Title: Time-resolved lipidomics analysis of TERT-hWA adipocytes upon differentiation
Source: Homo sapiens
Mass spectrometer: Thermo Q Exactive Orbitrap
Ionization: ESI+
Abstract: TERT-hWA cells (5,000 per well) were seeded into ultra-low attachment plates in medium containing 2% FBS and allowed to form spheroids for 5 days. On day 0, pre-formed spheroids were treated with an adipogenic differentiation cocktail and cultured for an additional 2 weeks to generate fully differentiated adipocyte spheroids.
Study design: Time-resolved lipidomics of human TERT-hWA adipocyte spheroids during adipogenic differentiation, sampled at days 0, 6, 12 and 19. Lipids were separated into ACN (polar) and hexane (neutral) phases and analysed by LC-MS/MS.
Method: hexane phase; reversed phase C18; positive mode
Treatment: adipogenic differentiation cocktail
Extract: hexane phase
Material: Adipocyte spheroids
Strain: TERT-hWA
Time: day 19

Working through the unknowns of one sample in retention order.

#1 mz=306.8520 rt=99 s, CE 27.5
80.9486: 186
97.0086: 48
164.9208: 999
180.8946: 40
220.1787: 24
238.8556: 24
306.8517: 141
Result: Reads as inorganic or metal-containing ion. Confidence 0.80. The spectrum may be mixed.

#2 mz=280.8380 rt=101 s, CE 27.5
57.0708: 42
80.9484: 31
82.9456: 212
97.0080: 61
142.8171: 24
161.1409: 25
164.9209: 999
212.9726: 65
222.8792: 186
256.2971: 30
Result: Reads as inorganic or metal-containing ion. Confidence 0.80. The spectrum may be mixed.

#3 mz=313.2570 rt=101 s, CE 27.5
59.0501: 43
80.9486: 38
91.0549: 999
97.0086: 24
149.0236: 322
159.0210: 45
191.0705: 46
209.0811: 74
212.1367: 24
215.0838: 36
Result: Ion formula C18H34NO3+; adduct and structure open. What was isolated is the M+1 isotope of that ion. Confidence 0.96. The spectrum may be mixed.

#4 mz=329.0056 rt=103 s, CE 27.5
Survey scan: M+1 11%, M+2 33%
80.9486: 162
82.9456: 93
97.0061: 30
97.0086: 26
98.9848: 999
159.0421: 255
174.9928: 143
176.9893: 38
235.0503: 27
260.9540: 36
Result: Best ion formula, uncertain: C9H19Cl3O4P+. What was isolated is the M+2 isotope of that ion.

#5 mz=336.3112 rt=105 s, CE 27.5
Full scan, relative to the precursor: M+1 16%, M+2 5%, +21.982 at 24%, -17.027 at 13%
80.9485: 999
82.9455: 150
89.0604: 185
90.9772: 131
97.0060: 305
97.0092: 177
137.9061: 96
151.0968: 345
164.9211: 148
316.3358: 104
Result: Best ion formula, uncertain: C18H42NO4+. A better scan would help confirm this. Much of the strong signal is not assigned to this ion.

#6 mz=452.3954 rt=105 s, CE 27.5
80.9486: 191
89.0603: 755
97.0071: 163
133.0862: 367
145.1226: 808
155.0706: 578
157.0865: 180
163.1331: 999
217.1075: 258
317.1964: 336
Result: C24H54NO6+; most likely C24H50O6 as [M+NH4]+. No structure assigned. Confidence 0.77. The spectrum may be mixed.
Structure candidates for C24H50O6 [M+NH4]+, most likely first: 19% CCCCCCCCCCCCCCOCCOCCOCCOCCOCCO | 9% CCCCCCCCCCOCCOCCOCCOCCOCCOCCCC | 72% none of these
Annotated peaks: m/z 145.1226 C8H17O2+ | m/z 155.0706 C8H11O3+ | m/z 157.0865 C8H13O3+ | m/z 163.1331 C8H19O3+

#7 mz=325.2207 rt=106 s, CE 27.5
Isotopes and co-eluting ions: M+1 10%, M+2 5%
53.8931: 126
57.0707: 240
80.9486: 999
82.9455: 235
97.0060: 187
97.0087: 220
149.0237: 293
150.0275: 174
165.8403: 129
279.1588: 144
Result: Ion formula C18H30NO4+; adduct and structure open. What was isolated is the M+1 isotope of that ion.

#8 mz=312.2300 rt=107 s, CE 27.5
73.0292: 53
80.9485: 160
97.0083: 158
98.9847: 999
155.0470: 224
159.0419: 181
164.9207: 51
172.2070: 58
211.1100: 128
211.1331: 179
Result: Best ion formula, uncertain: C14H35NO4P+. Class: Organic phosphoric acids and derivatives. A better scan would help confirm this. Confidence 0.71. The spectrum may be mixed.
Annotated peaks: m/z 98.9847 H4O4P+ | m/z 155.0470 C4H12O4P+ | m/z 172.2070 C11H26N+ | m/z 211.1100 C8H20O4P+
